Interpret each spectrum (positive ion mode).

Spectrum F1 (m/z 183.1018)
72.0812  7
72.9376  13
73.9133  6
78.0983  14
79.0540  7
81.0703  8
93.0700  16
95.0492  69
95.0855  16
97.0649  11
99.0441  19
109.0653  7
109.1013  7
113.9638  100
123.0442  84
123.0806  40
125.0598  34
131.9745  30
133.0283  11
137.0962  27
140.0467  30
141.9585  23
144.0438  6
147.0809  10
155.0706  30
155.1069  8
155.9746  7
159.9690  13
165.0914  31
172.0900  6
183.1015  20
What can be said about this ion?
C10H15O3+; most likely C10H14O3 as [M+H]+. No structure assigned. Eluted at 0.0 min.

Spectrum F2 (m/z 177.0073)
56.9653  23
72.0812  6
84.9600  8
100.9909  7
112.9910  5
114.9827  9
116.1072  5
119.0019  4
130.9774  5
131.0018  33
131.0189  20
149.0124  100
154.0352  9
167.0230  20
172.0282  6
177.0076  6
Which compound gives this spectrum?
Likely calcium adduct ion: CaC4H9O5+. A better scan would help confirm this. Eluted at 0.2 min.

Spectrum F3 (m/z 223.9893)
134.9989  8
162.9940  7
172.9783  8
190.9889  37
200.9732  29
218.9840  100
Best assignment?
Likely metal adduct ion. Eluted at 0.2 min.

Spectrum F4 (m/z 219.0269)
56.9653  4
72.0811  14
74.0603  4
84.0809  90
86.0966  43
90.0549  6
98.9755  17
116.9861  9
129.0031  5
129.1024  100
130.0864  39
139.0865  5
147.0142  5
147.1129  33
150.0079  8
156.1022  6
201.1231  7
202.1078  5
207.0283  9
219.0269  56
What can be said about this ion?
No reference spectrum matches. No confident formula. Small ions: 90.0549 C3H8NO2+. Eluted at 0.2 min.

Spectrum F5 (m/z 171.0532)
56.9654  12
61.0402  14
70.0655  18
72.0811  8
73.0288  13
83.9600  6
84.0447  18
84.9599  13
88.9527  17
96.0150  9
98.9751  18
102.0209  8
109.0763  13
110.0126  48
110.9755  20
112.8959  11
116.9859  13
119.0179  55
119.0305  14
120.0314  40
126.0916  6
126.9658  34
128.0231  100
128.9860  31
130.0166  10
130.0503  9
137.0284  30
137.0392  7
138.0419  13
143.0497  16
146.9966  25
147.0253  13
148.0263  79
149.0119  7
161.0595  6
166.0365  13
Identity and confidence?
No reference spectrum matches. No confident formula. Small ions: 130.0503 C5H8NO3+. Eluted at 0.2 min.

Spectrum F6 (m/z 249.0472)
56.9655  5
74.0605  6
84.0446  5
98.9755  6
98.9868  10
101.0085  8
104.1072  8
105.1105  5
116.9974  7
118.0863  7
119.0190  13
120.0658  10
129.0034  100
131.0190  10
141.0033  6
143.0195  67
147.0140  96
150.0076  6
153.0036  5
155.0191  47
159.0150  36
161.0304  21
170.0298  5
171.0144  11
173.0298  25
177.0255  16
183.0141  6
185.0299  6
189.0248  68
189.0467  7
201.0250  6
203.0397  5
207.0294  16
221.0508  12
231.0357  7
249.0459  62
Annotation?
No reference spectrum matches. No confident formula. Small ions: 74.0605 C3H8NO+. Eluted at 0.2 min.

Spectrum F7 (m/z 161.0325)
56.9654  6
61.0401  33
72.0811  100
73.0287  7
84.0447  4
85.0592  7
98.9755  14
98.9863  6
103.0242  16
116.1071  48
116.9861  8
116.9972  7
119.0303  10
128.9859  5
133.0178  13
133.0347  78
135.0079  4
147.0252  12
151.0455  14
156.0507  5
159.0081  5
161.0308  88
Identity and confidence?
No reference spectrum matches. No confident formula. Eluted at 0.3 min.

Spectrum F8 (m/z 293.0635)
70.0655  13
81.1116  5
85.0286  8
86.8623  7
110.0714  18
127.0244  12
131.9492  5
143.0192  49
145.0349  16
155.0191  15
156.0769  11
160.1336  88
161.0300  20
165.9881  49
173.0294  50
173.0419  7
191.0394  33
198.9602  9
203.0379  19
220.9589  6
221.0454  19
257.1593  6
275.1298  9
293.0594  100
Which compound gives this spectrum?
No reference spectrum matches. No confident formula. Small ions: 156.0769 C6H10N3O2+, 110.0714 C5H8N3+, 70.0655 C4H8N+. Often a marker: 110.0714 (histidine immonium), 70.0655 (proline immonium); isomers are possible. Eluted at 0.3 min.

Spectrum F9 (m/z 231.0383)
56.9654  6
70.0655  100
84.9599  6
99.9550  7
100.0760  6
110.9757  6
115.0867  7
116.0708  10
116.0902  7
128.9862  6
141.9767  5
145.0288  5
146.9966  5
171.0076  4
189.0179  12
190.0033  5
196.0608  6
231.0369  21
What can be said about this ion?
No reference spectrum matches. No confident formula. Eluted at 0.3 min.

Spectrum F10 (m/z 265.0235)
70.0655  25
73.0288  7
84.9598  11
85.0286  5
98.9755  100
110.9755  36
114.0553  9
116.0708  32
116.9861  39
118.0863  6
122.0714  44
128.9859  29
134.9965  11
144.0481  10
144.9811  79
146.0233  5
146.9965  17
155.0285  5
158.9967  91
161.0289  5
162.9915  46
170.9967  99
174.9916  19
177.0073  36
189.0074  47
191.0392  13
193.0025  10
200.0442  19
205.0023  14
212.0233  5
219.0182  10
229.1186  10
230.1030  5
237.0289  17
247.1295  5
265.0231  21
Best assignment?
Likely calcium adduct ion: CaC7H13O8+. Eluted at 0.3 min.

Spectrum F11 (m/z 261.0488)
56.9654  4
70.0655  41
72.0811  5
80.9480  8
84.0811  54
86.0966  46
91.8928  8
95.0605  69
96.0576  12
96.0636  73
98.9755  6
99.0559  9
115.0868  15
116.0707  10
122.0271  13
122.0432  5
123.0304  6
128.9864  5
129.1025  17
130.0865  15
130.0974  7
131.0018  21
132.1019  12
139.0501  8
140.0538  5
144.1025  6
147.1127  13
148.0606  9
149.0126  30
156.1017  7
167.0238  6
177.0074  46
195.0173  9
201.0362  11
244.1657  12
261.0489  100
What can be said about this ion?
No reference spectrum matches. No confident formula. Small ions: 99.0559 C4H7N2O+, 95.0605 C5H7N2+, 70.0655 C4H8N+. Often a marker: 70.0655 (proline immonium); isomers are possible. Eluted at 0.3 min.

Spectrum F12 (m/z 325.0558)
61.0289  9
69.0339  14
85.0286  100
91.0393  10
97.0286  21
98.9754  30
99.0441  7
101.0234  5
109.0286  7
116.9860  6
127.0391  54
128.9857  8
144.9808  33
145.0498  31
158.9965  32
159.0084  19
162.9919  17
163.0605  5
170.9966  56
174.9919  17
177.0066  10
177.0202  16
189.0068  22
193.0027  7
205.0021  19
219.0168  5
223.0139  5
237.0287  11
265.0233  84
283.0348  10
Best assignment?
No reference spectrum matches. No confident formula. Small ions: 145.0498 C6H9O4+, 127.0391 C6H7O3+, 85.0286 C4H5O2+. Eluted at 0.3 min.

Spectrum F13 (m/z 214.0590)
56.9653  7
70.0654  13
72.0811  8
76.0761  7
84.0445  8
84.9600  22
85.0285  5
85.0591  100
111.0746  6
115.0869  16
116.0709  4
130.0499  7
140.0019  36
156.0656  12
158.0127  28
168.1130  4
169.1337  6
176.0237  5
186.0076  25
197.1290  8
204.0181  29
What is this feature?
The ion is C6H13KN3O3+. This ion alone may not settle the call. Some main peaks are unassigned, so the spectrum may be mixed. Eluted at 0.3 min.

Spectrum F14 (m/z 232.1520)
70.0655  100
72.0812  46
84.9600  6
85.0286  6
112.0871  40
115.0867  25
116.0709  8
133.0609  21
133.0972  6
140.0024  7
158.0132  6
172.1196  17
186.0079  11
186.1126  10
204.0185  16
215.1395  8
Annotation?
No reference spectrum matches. No confident formula. Small ions: 172.1196 C6H14N5O+, 112.0871 C5H10N3+. Eluted at 0.3 min.

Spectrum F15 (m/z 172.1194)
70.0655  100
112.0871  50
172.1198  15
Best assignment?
C6H14N5O+; most likely C6H13N5O as [M+H]+. No structure assigned. A better scan would help confirm this. Eluted at 0.4 min.

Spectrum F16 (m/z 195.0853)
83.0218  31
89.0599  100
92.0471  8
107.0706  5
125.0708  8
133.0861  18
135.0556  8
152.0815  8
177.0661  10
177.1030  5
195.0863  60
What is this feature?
C6H12N4NaO2+; most likely C6H12N4O2 as [M+Na]+. No structure assigned. Eluted at 0.4 min.
Candidates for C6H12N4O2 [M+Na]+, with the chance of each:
  NC(=O)NC1CCCN1C(N)=O (in silico) 0.16
  Crotonylidene diurea, CC1CC(NC(N)=O)NC(=O)N1 0.10
  other 0.74

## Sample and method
Source: Homo sapiens
Acquired on: Q Exactive
Sample metadata: material: skin swab
Data set: Pharm vs Control Skin study
Keywords: Skin, Metabolomics, Drugs
Repository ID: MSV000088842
